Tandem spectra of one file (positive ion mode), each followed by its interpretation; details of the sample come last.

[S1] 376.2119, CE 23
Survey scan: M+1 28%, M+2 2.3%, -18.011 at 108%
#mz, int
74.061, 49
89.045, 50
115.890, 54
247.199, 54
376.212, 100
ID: Tentative composition C21H30NO5+. A better scan would help confirm this. Retention time: 10.6 min.

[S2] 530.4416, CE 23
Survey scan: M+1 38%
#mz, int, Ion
75.876, 30, 
97.117, 31, 
266.175, 100, C15H24NO3+
369.301, 100, C22H41O4+
ID: Tentative composition C30H60NO6+. Retention time: 10.6 min.

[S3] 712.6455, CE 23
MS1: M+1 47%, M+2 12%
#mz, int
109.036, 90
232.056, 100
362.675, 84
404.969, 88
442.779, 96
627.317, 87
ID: Ion formula C43H86NO6+; adduct and structure open. A better scan would help confirm this. Some main peaks are unassigned, so the spectrum may be mixed. Retention time: 10.5 min.

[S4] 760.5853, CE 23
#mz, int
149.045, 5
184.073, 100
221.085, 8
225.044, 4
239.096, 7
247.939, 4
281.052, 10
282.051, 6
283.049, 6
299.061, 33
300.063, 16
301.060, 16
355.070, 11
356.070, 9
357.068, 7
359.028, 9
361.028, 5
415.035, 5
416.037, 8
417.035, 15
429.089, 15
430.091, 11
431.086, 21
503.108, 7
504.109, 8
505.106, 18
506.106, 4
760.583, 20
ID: Likely formula C42H82NO8P ([M+H]+, ion C42H83NO8P+). The spectrum may be mixed. Retention time: 10.5 min.

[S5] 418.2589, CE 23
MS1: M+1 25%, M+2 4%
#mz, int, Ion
103.915, 96, 
113.011, 88, C4H3NO3+•
152.026, 100, 
ID: Tentative composition C24H36NO5+. Retention time: 10.5 min.
Ranked candidates for C24H35NO5 [M+H]+: Decoquinate, CCCCCCCCCCOc1cc2c(O)c(C(=O)OCC)cnc2cc1OCC: 0.30 | something else: 0.70

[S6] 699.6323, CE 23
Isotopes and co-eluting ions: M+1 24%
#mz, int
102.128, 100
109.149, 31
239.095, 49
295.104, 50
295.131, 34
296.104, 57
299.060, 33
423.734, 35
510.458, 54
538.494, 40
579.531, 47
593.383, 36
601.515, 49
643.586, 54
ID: Ion formula C42H84NO6+; adduct and structure open. What was isolated is the M+1 isotope of that ion. Retention time: 10.6 min.

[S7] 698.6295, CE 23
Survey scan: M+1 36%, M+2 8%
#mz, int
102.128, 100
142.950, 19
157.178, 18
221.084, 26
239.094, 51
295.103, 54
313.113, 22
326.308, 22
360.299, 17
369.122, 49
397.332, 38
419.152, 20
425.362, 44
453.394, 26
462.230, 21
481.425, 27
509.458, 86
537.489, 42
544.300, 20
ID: Ion formula C42H84NO6+; adduct and structure open. Retention time: 10.6 min.

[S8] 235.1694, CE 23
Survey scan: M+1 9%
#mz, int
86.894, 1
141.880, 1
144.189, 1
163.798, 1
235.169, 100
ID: Tentative composition C15H23O2+. A better scan would help confirm this. Retention time: 10.5 min.

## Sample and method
Organism: Homo sapiens
Instrument: Thermo Orbitrap Exploris 240
Preparation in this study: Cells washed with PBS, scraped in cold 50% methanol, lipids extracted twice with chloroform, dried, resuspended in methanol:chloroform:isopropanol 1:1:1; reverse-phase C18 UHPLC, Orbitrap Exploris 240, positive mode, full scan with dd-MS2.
Strain: HFF-hTERT fibroblasts
Material: cultured fibroblast cells
Time: 48 hours post infection
Treatment: mock infection
Sample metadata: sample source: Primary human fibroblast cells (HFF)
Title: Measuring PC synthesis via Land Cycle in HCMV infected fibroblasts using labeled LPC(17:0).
